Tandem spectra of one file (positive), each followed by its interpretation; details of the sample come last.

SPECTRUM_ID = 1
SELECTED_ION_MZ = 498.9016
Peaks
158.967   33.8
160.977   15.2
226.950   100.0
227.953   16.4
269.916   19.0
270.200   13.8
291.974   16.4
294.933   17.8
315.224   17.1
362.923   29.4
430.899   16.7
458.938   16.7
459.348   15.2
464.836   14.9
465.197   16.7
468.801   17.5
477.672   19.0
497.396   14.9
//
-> Reads as inorganic or metal-containing ion. Estimated probability 0.65. tR 10.1 min.

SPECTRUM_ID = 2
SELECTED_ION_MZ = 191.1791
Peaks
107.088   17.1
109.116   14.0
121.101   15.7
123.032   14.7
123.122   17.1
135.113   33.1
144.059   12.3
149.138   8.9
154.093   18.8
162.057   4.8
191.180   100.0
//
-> Tentative composition C14H23+. tR 6.7 min.

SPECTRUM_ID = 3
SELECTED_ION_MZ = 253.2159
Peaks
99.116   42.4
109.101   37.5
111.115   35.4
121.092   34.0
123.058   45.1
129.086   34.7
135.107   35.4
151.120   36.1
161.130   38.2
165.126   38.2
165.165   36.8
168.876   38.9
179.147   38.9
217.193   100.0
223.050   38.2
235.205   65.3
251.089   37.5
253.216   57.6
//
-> Tentative composition C16H29O2+. Some main peaks are unassigned, so the spectrum may be mixed. tR 6.9 min.

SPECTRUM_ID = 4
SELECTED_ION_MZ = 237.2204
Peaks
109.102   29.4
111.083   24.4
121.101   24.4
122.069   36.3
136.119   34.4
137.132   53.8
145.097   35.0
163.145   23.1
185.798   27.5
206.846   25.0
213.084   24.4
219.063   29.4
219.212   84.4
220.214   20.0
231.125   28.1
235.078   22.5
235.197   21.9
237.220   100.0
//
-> Tentative composition C16H29O+. A better scan would help confirm this. Some main peaks are unassigned, so the spectrum may be mixed. tR 7.4 min.

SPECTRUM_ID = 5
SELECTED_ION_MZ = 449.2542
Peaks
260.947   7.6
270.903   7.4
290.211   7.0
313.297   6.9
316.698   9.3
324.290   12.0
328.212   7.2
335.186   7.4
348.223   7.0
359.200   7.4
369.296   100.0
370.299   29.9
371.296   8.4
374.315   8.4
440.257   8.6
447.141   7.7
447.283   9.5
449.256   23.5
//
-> Tentative composition C20H42NaO7S+. Estimated probability 0.58. tR 7.2 min.
Peaks: 449.256 = C20H42NaO7S+ (precursor); 369.296 = C20H42NaO4+
Candidates for C20H42O7S [M+Na]+, with the chance of each: 38% 2-[2-(2-tetradecoxyethoxy)ethoxy]ethyl hydrogen sulfate, CCCCCCCCCCCCCCOCCOCCOCCOS(=O)(=O)O; 62% something else

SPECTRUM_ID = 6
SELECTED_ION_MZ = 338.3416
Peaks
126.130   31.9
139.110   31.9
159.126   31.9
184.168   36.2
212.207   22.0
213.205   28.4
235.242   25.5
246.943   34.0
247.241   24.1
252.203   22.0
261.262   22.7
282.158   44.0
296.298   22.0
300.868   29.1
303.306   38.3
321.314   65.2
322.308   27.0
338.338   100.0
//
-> Tentatively the lipid FA 22:1 amide (C22H43NO, [M+H]+). Some main peaks are unassigned, so the spectrum may be mixed. tR 7.3 min.

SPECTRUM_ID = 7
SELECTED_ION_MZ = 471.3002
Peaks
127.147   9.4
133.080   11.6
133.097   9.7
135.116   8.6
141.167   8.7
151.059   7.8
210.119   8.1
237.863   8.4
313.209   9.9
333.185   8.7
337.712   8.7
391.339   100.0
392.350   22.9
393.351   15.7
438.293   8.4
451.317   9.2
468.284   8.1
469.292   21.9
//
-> Tentatively CCCCCCCCCCCCCCOCCOCCOCCOCCOS(=O)(=O)O or a related isomer (C22H46O8S, [M+H]+). A better scan would help confirm this. Estimated probability 0.53. tR 7.3 min.
Peaks: 391.339 = C22H47O5+; 151.059 = C5H11O5+; 135.116 = C10H15+; 127.147 = C9H19+
Candidates for C22H46O8S [M+H]+, with the chance of each: 53% CCCCCCCCCCCCCCOCCOCCOCCOCCOS(=O)(=O)O; 47% something else

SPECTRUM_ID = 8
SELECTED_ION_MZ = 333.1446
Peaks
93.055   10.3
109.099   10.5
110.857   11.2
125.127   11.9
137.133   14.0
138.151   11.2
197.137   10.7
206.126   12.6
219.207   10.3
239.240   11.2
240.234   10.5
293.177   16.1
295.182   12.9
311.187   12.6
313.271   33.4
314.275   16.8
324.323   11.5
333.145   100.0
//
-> Tentative composition C20H22NaO3+. Another ion of the same compound would help confirm this. Some main peaks are unassigned, so the spectrum may be mixed. tR 7.4 min.

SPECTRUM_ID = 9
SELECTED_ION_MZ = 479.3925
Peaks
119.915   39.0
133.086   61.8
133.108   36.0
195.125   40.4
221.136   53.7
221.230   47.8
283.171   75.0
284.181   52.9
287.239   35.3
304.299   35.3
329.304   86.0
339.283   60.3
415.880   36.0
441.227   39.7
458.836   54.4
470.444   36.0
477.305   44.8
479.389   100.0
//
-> Tentative composition C26H55O7+. Some main peaks are unassigned, so the spectrum may be mixed. tR 7.5 min.

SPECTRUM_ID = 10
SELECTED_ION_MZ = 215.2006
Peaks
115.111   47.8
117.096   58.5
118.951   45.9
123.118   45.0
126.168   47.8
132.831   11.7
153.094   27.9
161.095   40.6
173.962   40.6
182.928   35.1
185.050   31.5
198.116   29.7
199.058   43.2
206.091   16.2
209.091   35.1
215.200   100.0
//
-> Tentative composition C13H27O2+. A better scan would help confirm this. Some main peaks are unassigned, so the spectrum may be mixed. tR 6.7 min.

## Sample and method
Organism: Homo sapiens
MS platform: maXis
Method: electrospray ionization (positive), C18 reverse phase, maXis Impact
Material: skin swab
Clinical group: healthy
Extract: ethanol-water (1:1)
Data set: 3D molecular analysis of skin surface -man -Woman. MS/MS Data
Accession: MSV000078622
